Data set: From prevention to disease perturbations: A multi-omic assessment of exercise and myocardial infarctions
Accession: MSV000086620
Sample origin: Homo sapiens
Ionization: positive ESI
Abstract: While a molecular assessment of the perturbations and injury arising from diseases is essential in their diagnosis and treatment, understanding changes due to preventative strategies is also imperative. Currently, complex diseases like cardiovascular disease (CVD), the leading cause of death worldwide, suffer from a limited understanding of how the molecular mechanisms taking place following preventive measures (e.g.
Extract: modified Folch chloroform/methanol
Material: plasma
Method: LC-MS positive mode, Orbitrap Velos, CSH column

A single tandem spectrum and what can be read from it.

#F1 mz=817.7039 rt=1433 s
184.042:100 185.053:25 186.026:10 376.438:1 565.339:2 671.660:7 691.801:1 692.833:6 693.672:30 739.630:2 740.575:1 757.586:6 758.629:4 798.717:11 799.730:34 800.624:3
Tentative composition C47H96N2O6P+. The selected precursor is its M+2 isotope peak.
